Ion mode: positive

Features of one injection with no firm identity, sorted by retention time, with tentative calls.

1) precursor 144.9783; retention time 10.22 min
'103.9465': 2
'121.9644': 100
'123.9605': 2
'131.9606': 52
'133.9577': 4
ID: Likely inorganic or metal-containing ion.

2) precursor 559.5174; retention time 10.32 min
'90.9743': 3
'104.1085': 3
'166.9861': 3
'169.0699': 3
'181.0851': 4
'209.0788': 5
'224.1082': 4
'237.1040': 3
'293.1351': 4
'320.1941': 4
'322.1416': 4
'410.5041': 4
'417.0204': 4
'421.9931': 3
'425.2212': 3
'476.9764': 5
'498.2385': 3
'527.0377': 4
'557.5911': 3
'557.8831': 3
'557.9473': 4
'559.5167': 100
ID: Ion formula probably C34H68N2NaO2+. This ion alone may not settle the call.

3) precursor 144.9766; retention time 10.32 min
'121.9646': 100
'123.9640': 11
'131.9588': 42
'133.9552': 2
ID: Likely inorganic or metal-containing ion.

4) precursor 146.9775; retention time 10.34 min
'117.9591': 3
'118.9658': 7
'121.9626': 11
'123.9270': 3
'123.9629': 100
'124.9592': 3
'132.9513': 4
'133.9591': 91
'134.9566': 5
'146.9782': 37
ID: Likely inorganic or metal-containing ion. This scan alone may not settle the call.

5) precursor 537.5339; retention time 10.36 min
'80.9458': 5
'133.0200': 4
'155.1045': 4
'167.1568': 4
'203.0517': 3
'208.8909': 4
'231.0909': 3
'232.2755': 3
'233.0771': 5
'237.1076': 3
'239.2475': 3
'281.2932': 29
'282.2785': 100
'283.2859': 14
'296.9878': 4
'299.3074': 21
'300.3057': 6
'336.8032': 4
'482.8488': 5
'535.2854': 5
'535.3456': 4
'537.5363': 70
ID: C34H69N2O2+; most likely C34H68N2O2 as [M+H]+. No structure assigned. This scan alone may not settle the call.
Structure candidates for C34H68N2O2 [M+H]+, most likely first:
N-[2-(hexadecanoylamino)ethyl]hexadecanamide, CCCCCCCCCCCCCCCC(=O)NCCNC(=O)CCCCCCCCCCCCCCC, p=0.26
2-hexyl-N-[2-(2-hexyldecanoylamino)ethyl]decanamide, CCCCCCCCC(CCCCCC)C(=O)NCCNC(=O)C(CCCCCC)CCCCCCCC, p=0.05
something else, p=0.69
Assigned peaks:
537.5363 precursor
282.2785 C18H36NO+
281.2932 C18H37N2+

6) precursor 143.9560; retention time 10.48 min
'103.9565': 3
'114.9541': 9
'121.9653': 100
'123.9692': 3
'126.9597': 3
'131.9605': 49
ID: Likely inorganic or metal-containing ion. This scan alone may not settle the call.
